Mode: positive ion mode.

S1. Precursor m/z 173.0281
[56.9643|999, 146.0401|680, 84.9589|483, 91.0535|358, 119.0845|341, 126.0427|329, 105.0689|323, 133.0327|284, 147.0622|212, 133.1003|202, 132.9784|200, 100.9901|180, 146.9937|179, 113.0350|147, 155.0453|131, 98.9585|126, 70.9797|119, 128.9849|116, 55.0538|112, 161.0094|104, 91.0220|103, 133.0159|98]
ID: Likely inorganic or metal-containing ion. This scan alone may not settle the call. RT 468 s.

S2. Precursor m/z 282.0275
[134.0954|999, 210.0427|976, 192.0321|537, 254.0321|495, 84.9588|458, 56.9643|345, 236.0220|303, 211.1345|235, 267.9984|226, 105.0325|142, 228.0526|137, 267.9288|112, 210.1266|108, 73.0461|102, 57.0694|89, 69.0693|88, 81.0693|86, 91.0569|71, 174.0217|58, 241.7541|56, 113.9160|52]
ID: Reads as calcium adduct ion (CaC10H12NO6+). RT 468 s.

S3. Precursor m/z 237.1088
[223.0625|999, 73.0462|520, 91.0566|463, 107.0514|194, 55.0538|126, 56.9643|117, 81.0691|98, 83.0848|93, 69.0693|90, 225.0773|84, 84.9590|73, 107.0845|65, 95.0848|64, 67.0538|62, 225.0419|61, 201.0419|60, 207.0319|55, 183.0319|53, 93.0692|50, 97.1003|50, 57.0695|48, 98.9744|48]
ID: Likely siloxane background ion. RT 468 s.

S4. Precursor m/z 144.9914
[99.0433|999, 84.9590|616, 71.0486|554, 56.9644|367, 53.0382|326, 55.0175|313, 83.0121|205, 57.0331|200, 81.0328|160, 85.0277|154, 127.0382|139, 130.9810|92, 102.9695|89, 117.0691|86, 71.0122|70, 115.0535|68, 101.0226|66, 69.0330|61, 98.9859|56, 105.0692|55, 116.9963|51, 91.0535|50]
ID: Low-mass fragments fit 83.0121 C4H3O2+, 71.0122 C3H3O2+. No confident formula. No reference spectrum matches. RT 468 s.

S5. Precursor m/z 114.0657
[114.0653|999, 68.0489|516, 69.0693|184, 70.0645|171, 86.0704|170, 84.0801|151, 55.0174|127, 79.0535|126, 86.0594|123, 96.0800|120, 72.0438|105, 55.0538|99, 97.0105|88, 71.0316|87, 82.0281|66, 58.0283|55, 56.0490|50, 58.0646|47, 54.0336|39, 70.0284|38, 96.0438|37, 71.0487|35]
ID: Precursor loses CO to 86.0704. Peaks explained: 86.0704 C3H8N3+, 72.0438 C3H6NO+, 58.0646 C3H8N+, 58.0283 C2H4NO+, 56.0490 C3H6N+, 55.0174 C3H3O+. Ion C4H8N3O+, likely [M+H]+ of C4H7N3O; structure open. RT 469 s.

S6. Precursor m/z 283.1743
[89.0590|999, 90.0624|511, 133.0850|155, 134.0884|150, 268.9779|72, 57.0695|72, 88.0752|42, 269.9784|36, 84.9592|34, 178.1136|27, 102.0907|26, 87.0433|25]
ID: Tentatively Hexaethylene glycol, OCCOCCOCCOCCOCCOCCO (C12H26O7, [M+H]+). Class: Organooxygen compounds. This scan alone may not settle the call. RT 470 s.
Possible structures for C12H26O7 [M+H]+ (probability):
  Hexaethylene glycol, OCCOCCOCCOCCOCCOCCO 55%
  not listed 45%

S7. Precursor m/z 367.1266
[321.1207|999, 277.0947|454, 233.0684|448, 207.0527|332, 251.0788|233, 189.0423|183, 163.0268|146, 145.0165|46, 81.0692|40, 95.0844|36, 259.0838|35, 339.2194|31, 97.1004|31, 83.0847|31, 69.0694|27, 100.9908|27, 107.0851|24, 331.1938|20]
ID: Precursor loses CH2O2 to 321.1207. Formula candidates: C12H23N4O7S+ 0.40. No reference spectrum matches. RT 470 s.

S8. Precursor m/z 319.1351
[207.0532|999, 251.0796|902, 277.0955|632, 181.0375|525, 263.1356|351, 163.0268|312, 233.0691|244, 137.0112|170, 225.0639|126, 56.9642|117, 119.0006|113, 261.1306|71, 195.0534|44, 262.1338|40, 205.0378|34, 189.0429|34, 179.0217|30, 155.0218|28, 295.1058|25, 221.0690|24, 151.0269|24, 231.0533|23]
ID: Ion formula C12H24NaO8+; adduct and structure open. Another ion of the same compound would help confirm this. Some main peaks are unassigned, so the spectrum may be mixed. RT 470 s.

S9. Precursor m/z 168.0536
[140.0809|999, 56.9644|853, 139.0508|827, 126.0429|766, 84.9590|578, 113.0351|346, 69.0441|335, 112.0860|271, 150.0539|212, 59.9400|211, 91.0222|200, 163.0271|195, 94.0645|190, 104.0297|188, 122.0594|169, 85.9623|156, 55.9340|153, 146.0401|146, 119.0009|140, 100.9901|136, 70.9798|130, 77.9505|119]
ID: Precursor loses C2H2O to 126.0429. Low-mass fragments fit 122.0594 C7H8NO+, 94.0645 C6H8N+. No confident formula. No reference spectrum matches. RT 471 s.

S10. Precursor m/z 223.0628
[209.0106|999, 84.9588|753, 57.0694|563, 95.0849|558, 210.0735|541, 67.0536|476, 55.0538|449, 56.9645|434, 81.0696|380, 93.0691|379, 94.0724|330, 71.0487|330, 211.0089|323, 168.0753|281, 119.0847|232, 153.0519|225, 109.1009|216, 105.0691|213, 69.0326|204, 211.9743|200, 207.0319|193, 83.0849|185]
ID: Low-mass fragments fit 119.0847 C9H11+, 95.0849 C7H11+, 93.0691 C7H9+, 81.0696 C6H9+, 71.0487 C4H7O+, 67.0536 C5H7+, 57.0694 C4H9+, 55.0538 C4H7+. No confident formula. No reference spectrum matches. RT 471 s.

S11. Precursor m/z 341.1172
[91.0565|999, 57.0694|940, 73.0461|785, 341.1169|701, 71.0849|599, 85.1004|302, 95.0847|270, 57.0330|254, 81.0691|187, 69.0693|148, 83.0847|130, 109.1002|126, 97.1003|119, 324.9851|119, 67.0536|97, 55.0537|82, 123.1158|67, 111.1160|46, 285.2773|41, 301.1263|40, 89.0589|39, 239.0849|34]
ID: Low-mass fragments fit 95.0847 C7H11+, 85.1004 C6H13+, 83.0847 C6H11+, 81.0691 C6H9+, 71.0849 C5H11+, 69.0693 C5H9+, 57.0694 C4H9+, 57.0330 C3H5O+. No confident formula. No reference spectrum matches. RT 471 s.

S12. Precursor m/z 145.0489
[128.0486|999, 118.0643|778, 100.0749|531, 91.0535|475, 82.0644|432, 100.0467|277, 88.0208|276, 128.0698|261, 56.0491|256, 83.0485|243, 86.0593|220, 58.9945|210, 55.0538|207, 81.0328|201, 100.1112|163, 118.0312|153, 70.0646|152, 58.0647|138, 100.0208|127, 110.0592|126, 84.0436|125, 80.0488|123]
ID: Precursor loses CH2O2 + H2O to 81.0328. Low-mass fragments fit 110.0592 C6H8NO+, 91.0535 C7H7+, 84.0436 C4H6NO+, 83.0485 C5H7O+, 82.0644 C5H8N+, 81.0328 C5H5O+, 80.0488 C5H6N+, 55.0538 C4H7+. Often a marker: 91.0535 (benzyl or tropylium); isomers are possible. No confident formula. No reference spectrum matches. RT 471 s.

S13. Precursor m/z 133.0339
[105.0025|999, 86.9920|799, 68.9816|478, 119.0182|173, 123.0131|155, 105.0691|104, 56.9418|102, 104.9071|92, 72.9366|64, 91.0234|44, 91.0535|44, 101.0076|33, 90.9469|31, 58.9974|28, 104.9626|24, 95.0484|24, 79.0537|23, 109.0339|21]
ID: Reads as magnesium adduct ion (MgC3H9O4+). RT 471 s.

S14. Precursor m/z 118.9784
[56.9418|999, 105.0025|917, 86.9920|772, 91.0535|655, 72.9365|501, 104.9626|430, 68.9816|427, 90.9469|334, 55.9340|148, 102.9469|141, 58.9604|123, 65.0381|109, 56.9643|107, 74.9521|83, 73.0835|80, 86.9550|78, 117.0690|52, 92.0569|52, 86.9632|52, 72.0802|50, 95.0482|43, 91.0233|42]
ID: Reads as iron adduct ion (FeC2H7O2+). RT 472 s.

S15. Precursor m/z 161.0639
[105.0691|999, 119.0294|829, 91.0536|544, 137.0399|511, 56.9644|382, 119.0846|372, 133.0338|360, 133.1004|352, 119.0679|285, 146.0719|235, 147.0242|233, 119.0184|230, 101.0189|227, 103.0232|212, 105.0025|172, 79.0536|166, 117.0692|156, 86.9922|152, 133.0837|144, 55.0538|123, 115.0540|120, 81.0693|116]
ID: Low-mass fragments fit 81.0693 C6H9+, 55.0538 C4H7+. No confident formula. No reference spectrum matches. RT 472 s.

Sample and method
Source: Homo sapiens
Acquired on: Orbitrap Fusion Lumos
Run details: method: C18 HSS T3, positive mode; extract: cold ethanol protein precipitation; material: plasma (NIST RM 8231 suite); group: suite 2 material C
Study: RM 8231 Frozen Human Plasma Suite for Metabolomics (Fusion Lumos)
